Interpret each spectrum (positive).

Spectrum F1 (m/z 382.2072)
70.066 39
85.029 57 C4H5O2+
86.097 71
107.086 82 C8H11+
153.091 79 C9H13O2+
171.102 81 C9H15O3+
173.129 77
181.049 46 C9H9O4+
203.128 91 C10H19O4+
220.064 100
-> Ion formula probably C16H32NO9+. Energy setting: 27.5.

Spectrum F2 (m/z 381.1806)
58.066 100 C3H8N+
72.081 3
281.081 4 C17H13O4+
296.105 5
341.162 19 C20H23NO4+•
381.180 27 C22H25N2O4+ (precursor)
-> Ion formula probably C22H25N2O4+. Energy setting: 27.5.
Possible structures for C22H25N2O4 [M]+ (probability): COc1ccc2[nH]cc(C3c4c(cc5c(c4OC)OCO5)CC[N+]3(C)C)c2c1 (30%); something else (70%)

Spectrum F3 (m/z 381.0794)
98.976 1
201.016 3 C9H6NaO4+
219.027 4 C9H8NaO5+
233.259 1
381.079 100 C15H18NaO10+ (precursor)
-> C15H18NaO10+; most likely C15H18O10 as [M+Na]+. No structure assigned. Energy setting: 27.5.

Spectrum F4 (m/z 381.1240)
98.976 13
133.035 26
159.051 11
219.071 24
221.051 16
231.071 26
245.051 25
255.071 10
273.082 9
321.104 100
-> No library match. No formula scored well. Losses from the precursor: C2H4O2 to 321.104, C6H10O5 to 219.071. Energy setting: 27.5.

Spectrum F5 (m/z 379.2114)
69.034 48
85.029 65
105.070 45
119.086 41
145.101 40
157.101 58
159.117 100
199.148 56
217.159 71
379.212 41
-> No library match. No formula scored well. Losses from the precursor: C6H10O5 to 217.159, C6H12O6 to 199.148. Fragments with one fitting formula: 159.117 C12H15+, 157.101 C12H13+, 145.101 C11H13+, 119.086 C9H11+, 105.070 C8H9+. Energy setting: 27.5.

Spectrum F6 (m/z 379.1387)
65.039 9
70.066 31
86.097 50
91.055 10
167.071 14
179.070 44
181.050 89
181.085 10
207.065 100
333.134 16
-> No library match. No formula scored well. Losses from the precursor: CH2O2 to 333.134. Fragments with one fitting formula: 167.071 C9H11O3+, 91.055 C7H7+. Energy setting: 27.5.

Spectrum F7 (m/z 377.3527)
55.055 51 C4H7+
57.071 63 C4H9+
69.071 90 C5H9+
71.086 39 C5H11+
81.071 23 C6H9+
83.086 43 C6H11+
97.102 31 C7H13+
99.056 100 C4H7N2O+
111.117 35 C8H15+
377.353 65 C24H45N2O+ (precursor)
-> Ion formula probably C24H45N2O+. Energy setting: 27.5.

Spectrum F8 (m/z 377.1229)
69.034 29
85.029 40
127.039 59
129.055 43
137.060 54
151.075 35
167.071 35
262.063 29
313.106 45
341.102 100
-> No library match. No formula scored well. Losses from the precursor: 2 H2O to 341.102. Fragments with one fitting formula: 167.071 C9H11O3+, 151.075 C9H11O2+, 137.060 C8H9O2+, 129.055 C6H9O3+, 127.039 C6H7O3+. Energy setting: 27.5.

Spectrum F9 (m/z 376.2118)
70.066 16 C4H8N+
82.066 63 C5H8N+
84.081 23 C5H10N+
91.055 4 C7H7+
105.070 8 C8H9+
131.086 4 C10H11+
151.039 3 C8H7O3+
311.090 4
316.191 4 C19H26NO3+ (loss of C2H4O2)
376.212 100 C21H30NO5+ (precursor)
-> C21H30NO5+; most likely C21H29NO5 as [M+H]+. No structure assigned. Energy setting: 27.5.

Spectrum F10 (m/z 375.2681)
81.071 53 C6H9+
91.055 58 C7H7+
93.070 73 C7H9+
105.070 100 C8H9+
107.086 46 C8H11+
119.086 76 C9H11+
121.101 65 C9H13+
131.086 40 C10H11+
145.101 58 C11H13+
157.101 42 C12H13+
-> Ion formula probably C27H35O+. Energy setting: 27.5.
Possible structures (probability): 3-hydroxy-10'-apo-alpha-carotenal, CC(C=CC=O)=CC=CC=C(C)C=CC=C(C)C=CC1C(C)=CC(O)CC1(C)C as [M+H-H2O]+ (13%); CC(C=CC=O)=CC=CC=C(C)C=CC=C(C)C=CC1C(C)=CC=CC1(C)C as [M+H]+ (in silico) (9%); something else (78%)

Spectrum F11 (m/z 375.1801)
58.066 7
82.066 8
105.070 13 C8H9+
133.065 11 C9H9O+
151.075 12 C9H11O2+
161.060 8 C10H9O2+
167.070 14 C9H11O3+
177.091 100 C11H13O2+
193.086 40 C11H13O3+
195.101 8 C11H15O3+
-> C21H27O6+; most likely C21H26O6 as [M+H]+. No structure assigned. Energy setting: 27.5.
Possible structures for C21H26O6 [M+H]+ (probability): Hexahydrocurcumin, COc1cc(CCC(=O)CC(O)CCc2ccc(O)c(OC)c2)ccc1O (5%); CC=Cc1cc(OC)c(O)c(C(CO)Cc2cc(OC)c(O)c(OC)c2)c1 (4%); COc1cc(C2Oc3c(OC)cc(CCCO)cc3C2C)cc(OC)c1O (in silico) (4%); something else (87%)

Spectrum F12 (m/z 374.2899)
67.055 100 C5H7+
71.050 64 C4H7O+
79.055 57 C6H7+
81.071 89 C6H9+
93.070 61 C7H9+
95.086 55 C7H11+
105.070 56 C8H9+
107.086 81 C8H11+
109.102 60 C8H13+
173.117 81 C9H17O3+
-> C20H40NO5+; most likely C20H36O5 as [M+NH4]+. No structure assigned. Energy setting: 27.5.

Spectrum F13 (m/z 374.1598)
58.066 7 C3H8N+
212.047 4
227.034 5 C13H7O4+
227.070 4
241.049 4
254.057 6
255.065 65 C15H11O4+
314.078 19 C17H14O6+•
329.102 100 C18H17O6+ (loss of C2H7N)
374.160 19 C20H24NO6+ (precursor)
-> Ion formula probably C20H24NO6+. Energy setting: 27.5.

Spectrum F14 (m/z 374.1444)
69.034 4
85.029 15 C4H5O2+
89.039 4 C7H5+
97.029 4 C5H5O2+
117.034 12 C8H5O+
145.028 36 C9H5O2+
149.060 7 C9H9O2+
163.039 5 C9H7O3+
177.055 100 C10H9O3+
195.065 45 C10H11O4+
-> Tentatively COc1cc(C=CC(=O)O)ccc1OC1OC(CO)C(O)C(O)C1O or a related isomer (C16H20O9, [M+NH4]+). Class: Organooxygen compounds. Energy setting: 27.5.
Possible structures for C16H20O9 [M+NH4]+ (probability): COc1cc(C=CC(=O)O)ccc1OC1OC(CO)C(O)C(O)C1O (61%); Feruloyl Hexoside, COc1cc(C=CC(=O)OC2OC(CO)C(O)C(O)C2O)ccc1O (12%); something else (27%)

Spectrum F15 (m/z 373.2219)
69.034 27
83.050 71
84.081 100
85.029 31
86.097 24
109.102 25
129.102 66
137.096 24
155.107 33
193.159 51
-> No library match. No formula scored well. Losses from the precursor: C6H12O6 to 193.159. Fragments with one fitting formula: 155.107 C9H15O2+, 137.096 C9H13O+, 129.102 C6H13N2O+, 109.102 C8H13+, 86.097 C5H12N+. Often a marker: 86.097 (leucine or isoleucine immonium); isomers are possible. Energy setting: 27.5.

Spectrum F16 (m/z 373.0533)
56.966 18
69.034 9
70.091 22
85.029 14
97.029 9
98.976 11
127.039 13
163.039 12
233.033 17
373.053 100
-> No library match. No formula scored well. Fragments with one fitting formula: 127.039 C6H7O3+, 97.029 C5H5O2+, 85.029 C4H5O2+. Energy setting: 27.5.

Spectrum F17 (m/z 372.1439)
58.066 100 C3H8N+
227.071 4
239.070 10 C15H11O3+
241.050 5 C14H9O4+
255.065 4
267.065 11 C16H11O4+
271.096 6 C16H15O4+
299.091 7 C17H15O5+ (loss of C3H7NO)
327.085 4
372.144 44 C20H22NO6+ (precursor)
-> C20H22NO6+; most likely C20H21NO6 as [M+H]+. No structure assigned. Energy setting: 27.5.

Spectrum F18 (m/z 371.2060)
69.034 25 C4H5O+
85.029 31 C4H5O2+
107.086 16 C8H11+
125.096 18 C8H13O+
135.081 18 C9H11O+
173.133 21 C13H17+
191.143 100 C13H19O+
209.154 87 C13H21O2+
353.196 16 C19H29O6+ (loss of H2O)
371.206 31 C19H31O7+ (precursor)
-> C19H31O7+; most likely C19H30O7 as [M+H]+. No structure assigned. Energy setting: 27.5.

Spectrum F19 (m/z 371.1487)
137.060 100 C8H9O2+
167.070 49 C9H11O3+
217.086 78 C13H13O3+
247.097 26 C14H15O4+
261.091 28 C18H13O2+
285.076 54 C16H13O5+ (loss of C5H10O)
300.099 63 C17H16O5+•
321.112 42 C20H17O4+ (loss of CH6O2)
353.138 64 C21H21O5+ (loss of H2O)
371.149 35 C21H23O6+ (precursor)
-> Tentatively Medioresil, COc1cc(C2OCC3C(c4cc(OC)c(O)c(OC)c4)OCC23)ccc1O (C21H24O7, [M+H-H2O]+). Energy setting: 27.5.
Possible structures for C21H24O7 [M+H-H2O]+ (probability): Medioresil, COc1cc(C2OCC3C(c4cc(OC)c(O)c(OC)c4)OCC23)ccc1O (53%); something else (47%)

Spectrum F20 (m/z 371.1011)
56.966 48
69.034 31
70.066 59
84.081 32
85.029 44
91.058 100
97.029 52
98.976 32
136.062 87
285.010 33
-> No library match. No formula scored well. Fragments with one fitting formula: 136.062 C5H6N5+, 97.029 C5H5O2+. Often a marker: 136.062 (protonated adenine); isomers are possible. Energy setting: 27.5.

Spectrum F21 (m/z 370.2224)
91.055 49 C7H7+
105.070 74 C8H9+
119.086 53 C9H11+
131.086 57 C10H11+
145.101 83 C11H13+
157.101 43 C12H13+
159.117 44 C12H15+
197.132 54 C15H17+
215.143 100
233.154 71 C15H21O2+
-> Ion formula probably C19H32NO6+. Energy setting: 27.5.

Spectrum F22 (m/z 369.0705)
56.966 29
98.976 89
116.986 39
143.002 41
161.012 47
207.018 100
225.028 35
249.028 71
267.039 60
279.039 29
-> Probably not a sample metabolite as such: calcium adduct ion, CaC11H21O11+. Energy setting: 27.5.

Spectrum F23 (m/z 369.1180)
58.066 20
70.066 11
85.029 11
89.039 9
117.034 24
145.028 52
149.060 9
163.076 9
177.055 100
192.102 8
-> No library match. No formula scored well. Energy setting: 27.5.

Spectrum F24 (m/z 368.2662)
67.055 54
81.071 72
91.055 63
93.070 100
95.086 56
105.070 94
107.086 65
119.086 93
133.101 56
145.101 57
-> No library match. No formula scored well. Fragments with one fitting formula: 145.101 C11H13+, 133.101 C10H13+, 119.086 C9H11+, 107.086 C8H11+, 105.070 C8H9+, 95.086 C7H11+, 93.070 C7H9+, 91.055 C7H7+. Often a marker: 91.055 (benzyl or tropylium); isomers are possible. Energy setting: 27.5.

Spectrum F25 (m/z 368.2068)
56.050 21 C3H6N+
74.061 100 C3H8NO+
105.070 4
308.185 10 C17H26NO4+ (loss of C2H4O2)
368.207 12 C19H30NO6+ (precursor)
-> C19H30NO6+; most likely C19H29NO6 as [M+H]+. No structure assigned. Energy setting: 27.5.

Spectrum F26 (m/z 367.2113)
105.070 63 C8H9+
119.086 43 C9H11+
131.086 57 C10H11+
145.101 56 C11H13+
155.085 47 C12H11+
159.117 47 C12H15+
187.148 48 C14H19+
197.132 69 C15H17+
215.143 100 C15H19O+
275.164 68 C17H23O3+ (loss of C3H8O3)
-> C20H31O6+; most likely C20H30O6 as [M+H]+. No structure assigned. Energy setting: 27.5.
Possible structures for C20H30O6 [M+H]+ (probability): COC1C=C(C)CC(OC(C)=O)C2(O)C(CC2(C)C)C(COC(C)=O)=C1 (8%); C=C1COC(OC)C12CC1CC(OC(C)=O)CC(C)C1(C)C2OC(C)=O (6%); something else (86%)

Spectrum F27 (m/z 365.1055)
56.966 12
98.976 12
185.043 22 C6H10NaO5+
203.053 49 C6H12NaO6+
245.050 14 C6H13O10+
249.082 18
267.092 12
303.092 14 C9H19O11+ (loss of C3H3Na)
347.082 14
365.106 100 C12H22NaO11+ (precursor)
-> C12H22NaO11+; most likely C12H22O11 as [M+Na]+. No structure assigned. Energy setting: 27.5.

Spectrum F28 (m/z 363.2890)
57.071 6 C4H9+
67.055 6 C5H7+
69.071 5 C5H9+
81.071 10 C6H9+
95.086 8 C7H11+
109.065 22 C7H9O+
123.081 31 C8H11O+
179.143 100 C12H19O+
331.264 5 C22H35O2+ (loss of CH4O)
363.289 91 C23H39O3+ (precursor)
-> Tentatively methyl 11-(3,4-dimethyl-5-pentylfuran-2-yl)undec-10-enoate, CCCCCc1oc(C=CCCCCCCCCC(=O)OC)c(C)c1C or a related isomer (C23H38O3, [M+H]+). Class: Fatty Acyls. Energy setting: 27.5.
Possible structures for C23H38O3 [M+H]+ (probability): methyl 11-(3,4-dimethyl-5-pentylfuran-2-yl)undec-10-enoate, CCCCCc1oc(C=CCCCCCCCCC(=O)OC)c(C)c1C (58%); something else (42%)

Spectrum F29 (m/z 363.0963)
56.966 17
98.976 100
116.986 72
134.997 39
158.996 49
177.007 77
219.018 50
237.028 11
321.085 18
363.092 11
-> Probably not a sample metabolite as such: calcium adduct ion, CaC13H23O9+. Energy setting: 27.5.

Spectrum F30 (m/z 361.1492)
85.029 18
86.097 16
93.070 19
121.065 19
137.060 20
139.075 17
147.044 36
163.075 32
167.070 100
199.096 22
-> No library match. No formula scored well. Losses from the precursor: C6H10O5 to 199.096. Fragments with one fitting formula: 167.070 C9H11O3+, 139.075 C8H11O2+, 137.060 C8H9O2+, 121.065 C8H9O+, 93.070 C7H9+, 86.097 C5H12N+. Often a marker: 86.097 (leucine or isoleucine immonium); isomers are possible. Energy setting: 27.5.

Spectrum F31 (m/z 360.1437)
58.066 26 C3H8N+
70.066 3
238.062 5
253.086 5 C16H13O3+
255.065 46 C15H11O4+
297.075 4
300.063 21 C16H12O6+•
315.086 100 C17H15O6+ (loss of C2H7N)
327.146 7
360.143 26 C19H22NO6+ (precursor)
-> Ion formula probably C19H22NO6+. Energy setting: 27.5.
Possible structures for C19H21NO6 [M+H]+ (probability): COc1cc(CCN(C)C)c2ccc3c(c2c1O)C(=O)OC3CC(=O)O (in silico) (12%); something else (88%)

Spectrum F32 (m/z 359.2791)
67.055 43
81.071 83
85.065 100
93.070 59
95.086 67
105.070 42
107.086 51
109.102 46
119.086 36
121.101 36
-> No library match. No formula scored well. Fragments with one fitting formula: 121.101 C9H13+, 119.086 C9H11+, 109.102 C8H13+, 107.086 C8H11+, 105.070 C8H9+, 95.086 C7H11+, 93.070 C7H9+. Energy setting: 27.5.

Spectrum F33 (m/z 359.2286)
55.055 7 C4H7+
58.066 6 C3H8N+
72.082 100 C4H10N+
83.061 8 C4H7N2+
84.045 6 C4H6NO+
86.097 90 C5H12N+
157.134 40 C8H17N2O+
163.039 6 C9H7O3+
175.108 40 C7H15N2O3+
185.128 32 C9H17N2O2+
-> C16H31N4O5+; most likely C16H30N4O5 as [M+H]+. No structure assigned. Energy setting: 27.5.

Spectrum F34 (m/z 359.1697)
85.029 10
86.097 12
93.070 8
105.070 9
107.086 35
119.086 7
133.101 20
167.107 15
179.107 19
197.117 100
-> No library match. No formula scored well. Losses from the precursor: C6H10O5 to 197.117, C6H12O6 to 179.107. Fragments with one fitting formula: 133.101 C10H13+, 119.086 C9H11+, 107.086 C8H11+, 105.070 C8H9+, 93.070 C7H9+. Energy setting: 27.5.

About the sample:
Organism listed for the study: Liriodendron chinense
Instrument: Q Exactive
Study: Reference metabolome of Liriodendron chinense, several tissues, redundant spectra removed
